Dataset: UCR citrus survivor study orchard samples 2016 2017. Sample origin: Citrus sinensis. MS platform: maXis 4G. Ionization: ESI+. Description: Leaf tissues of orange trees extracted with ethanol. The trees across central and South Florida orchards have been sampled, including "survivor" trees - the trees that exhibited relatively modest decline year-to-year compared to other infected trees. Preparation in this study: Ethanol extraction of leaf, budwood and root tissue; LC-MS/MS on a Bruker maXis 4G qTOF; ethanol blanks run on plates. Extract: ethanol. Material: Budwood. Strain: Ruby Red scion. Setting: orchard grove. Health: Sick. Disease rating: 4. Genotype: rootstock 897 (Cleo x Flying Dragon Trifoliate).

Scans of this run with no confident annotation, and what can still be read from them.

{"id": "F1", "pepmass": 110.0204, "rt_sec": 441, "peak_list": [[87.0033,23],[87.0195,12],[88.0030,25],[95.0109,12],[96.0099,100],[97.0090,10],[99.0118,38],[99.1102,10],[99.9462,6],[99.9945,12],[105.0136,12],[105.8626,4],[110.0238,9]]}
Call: Likely magnesium adduct ion: MgC2H4N3O+. A better scan would help confirm this.

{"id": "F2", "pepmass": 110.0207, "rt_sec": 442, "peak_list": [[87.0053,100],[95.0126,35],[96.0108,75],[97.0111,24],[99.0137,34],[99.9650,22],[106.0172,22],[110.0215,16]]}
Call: Likely magnesium adduct ion: MgC2H4N3O+. A better scan would help confirm this.

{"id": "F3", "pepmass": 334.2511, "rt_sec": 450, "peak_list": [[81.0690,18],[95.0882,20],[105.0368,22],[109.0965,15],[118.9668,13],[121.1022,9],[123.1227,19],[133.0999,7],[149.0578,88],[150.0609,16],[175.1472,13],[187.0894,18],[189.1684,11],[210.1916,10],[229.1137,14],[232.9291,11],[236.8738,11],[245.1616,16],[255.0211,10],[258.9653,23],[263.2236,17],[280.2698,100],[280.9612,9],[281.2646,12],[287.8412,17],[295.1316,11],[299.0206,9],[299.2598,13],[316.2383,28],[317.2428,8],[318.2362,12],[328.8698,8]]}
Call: Precursor loses H2O to 316.2383. By mass alone: 121.1022 C9H13+.

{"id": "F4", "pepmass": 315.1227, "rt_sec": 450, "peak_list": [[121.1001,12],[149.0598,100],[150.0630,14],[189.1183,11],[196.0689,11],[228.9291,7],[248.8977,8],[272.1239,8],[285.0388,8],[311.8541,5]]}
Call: Tentative composition C18H19O5+.
Candidates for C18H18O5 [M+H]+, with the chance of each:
- Diethylene glycol dibenzoate, O=C(OCCOCCOC(=O)c1ccccc1)c1ccccc1 (20%)
- something else (80%)
Peak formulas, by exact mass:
- m/z 121.1001 C9H13+
- m/z 149.0598 C9H9O2+

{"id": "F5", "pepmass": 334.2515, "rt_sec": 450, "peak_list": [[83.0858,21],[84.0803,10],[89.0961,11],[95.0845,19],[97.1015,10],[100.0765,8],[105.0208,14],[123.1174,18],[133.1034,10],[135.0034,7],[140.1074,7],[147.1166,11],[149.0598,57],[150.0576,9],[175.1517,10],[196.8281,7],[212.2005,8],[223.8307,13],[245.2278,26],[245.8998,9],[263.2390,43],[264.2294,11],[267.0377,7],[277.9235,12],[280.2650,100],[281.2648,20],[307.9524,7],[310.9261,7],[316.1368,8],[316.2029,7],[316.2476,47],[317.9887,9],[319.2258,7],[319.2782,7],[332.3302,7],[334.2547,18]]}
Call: By mass alone: 147.1166 C11H15+, 123.1174 C9H15+, 100.0765 C5H10NO+, 97.1015 C7H13+, 89.0961 C5H13O+, 84.0803 C5H10N+, 83.0858 C6H11+.

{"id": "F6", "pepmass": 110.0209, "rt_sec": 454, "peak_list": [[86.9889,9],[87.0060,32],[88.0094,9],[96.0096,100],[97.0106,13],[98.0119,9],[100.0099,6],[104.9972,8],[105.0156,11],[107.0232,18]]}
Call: Likely magnesium adduct ion: MgC2H4N3O+. A better scan would help confirm this.

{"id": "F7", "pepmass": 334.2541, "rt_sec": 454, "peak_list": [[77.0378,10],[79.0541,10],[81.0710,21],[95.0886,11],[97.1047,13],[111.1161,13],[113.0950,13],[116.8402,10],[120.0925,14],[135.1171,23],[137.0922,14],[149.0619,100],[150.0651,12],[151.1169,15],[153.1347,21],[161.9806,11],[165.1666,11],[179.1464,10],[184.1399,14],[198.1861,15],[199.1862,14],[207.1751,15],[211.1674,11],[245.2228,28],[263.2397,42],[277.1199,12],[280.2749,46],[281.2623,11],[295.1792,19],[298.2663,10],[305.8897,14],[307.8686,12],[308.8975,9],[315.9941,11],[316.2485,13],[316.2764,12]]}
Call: By mass alone: 135.1171 C10H15+, 111.1161 C8H15+, 81.0710 C6H9+, 79.0541 C6H7+.

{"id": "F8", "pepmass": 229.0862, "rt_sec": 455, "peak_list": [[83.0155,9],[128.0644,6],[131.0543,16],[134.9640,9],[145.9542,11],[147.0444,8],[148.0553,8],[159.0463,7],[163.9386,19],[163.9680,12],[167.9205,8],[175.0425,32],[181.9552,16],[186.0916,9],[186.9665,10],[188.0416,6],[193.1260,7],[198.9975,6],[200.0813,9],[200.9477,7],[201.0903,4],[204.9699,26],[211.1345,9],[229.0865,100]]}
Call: Composition C14H13O3+; not identified further. A better scan would help confirm this. Much of the strong signal is not assigned to this ion.

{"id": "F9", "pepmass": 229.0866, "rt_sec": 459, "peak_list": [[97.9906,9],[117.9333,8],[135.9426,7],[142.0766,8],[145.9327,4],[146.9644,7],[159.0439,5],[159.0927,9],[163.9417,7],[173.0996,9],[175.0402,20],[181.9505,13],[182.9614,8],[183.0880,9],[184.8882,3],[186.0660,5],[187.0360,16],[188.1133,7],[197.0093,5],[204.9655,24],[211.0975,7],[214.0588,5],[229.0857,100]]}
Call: Composition C14H13O3+; not identified further. A better scan would help confirm this.

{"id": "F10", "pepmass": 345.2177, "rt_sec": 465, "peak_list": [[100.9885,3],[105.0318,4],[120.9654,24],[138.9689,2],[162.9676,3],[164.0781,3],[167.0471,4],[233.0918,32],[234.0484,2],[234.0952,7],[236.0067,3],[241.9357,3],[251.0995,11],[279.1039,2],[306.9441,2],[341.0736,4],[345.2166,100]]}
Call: [M+Na]+ of C16H35O4P; a weak lead is Bis(2-ethylhexyl) phosphate, CCCCC(CC)COP(=O)(O)OCC(CC)CCCC or something close to it.

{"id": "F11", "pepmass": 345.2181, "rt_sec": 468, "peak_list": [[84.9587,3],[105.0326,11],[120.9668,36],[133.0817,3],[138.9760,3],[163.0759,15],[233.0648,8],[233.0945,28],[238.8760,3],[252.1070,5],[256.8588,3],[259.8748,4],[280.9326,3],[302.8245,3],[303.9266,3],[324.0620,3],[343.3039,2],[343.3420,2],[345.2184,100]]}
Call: Tentative composition C16H35NaO4P+.

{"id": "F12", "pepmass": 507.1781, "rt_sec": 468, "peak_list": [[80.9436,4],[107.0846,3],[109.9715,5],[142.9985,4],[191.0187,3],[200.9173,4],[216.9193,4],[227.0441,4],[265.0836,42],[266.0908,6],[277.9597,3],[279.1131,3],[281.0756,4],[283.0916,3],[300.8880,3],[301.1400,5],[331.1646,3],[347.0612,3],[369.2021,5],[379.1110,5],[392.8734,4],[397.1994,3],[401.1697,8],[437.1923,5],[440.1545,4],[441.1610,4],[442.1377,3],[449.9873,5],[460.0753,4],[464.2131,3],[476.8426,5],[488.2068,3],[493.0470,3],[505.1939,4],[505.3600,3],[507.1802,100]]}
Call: Tentative composition C30H28NaO6+. A better scan would help confirm this.
Peak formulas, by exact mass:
- m/z 107.0846 C8H11+
- m/z 142.9985 C5H3O5+
- m/z 281.0756 C15H14NaO4+
- m/z 283.0916 C15H16NaO4+
- m/z 507.1802 C30H28NaO6+ precursor

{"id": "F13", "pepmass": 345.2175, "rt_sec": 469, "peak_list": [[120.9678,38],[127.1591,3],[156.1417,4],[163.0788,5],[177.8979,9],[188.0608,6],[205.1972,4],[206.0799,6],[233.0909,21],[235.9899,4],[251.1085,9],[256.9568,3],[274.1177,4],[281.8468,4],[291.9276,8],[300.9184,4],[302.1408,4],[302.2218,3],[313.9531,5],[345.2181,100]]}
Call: Tentative composition C16H35NaO4P+.

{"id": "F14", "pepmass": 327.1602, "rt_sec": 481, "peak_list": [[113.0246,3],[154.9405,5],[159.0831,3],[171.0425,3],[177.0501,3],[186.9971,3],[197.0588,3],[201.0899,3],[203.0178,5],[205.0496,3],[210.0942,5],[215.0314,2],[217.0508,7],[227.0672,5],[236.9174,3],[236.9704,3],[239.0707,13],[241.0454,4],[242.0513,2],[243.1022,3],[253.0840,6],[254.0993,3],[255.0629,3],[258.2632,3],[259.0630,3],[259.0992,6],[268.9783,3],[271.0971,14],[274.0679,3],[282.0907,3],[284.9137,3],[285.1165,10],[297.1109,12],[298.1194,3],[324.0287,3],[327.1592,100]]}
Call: Tentative composition C20H23O4+.

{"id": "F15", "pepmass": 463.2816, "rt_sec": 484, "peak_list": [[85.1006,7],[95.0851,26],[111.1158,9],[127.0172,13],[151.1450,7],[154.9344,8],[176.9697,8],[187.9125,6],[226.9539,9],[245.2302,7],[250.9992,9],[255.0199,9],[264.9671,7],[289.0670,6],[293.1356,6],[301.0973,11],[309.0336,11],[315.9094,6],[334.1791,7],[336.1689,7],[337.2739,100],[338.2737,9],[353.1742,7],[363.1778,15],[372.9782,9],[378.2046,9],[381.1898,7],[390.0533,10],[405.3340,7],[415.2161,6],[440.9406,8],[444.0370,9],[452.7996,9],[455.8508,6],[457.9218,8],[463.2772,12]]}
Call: Likely CCCCCC=CCC=CCCCCCCCC(=O)OCC(O)COP(=O)(O)OCC or a close isomer (C23H43O7P, [M+H]+). Class: Glycerophospholipids.
Candidates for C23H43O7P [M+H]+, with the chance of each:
- CCCCCC=CCC=CCCCCCCCC(=O)OCC(O)COP(=O)(O)OCC (71%)
- something else (29%)
Peak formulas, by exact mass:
- m/z 85.1006 C6H13+
- m/z 95.0851 C7H11+
- m/z 111.1158 C8H15+
- m/z 337.2739 C21H37O3+
- m/z 353.1742 C15H30O7P+
- m/z 463.2772 C23H44O7P+ precursor
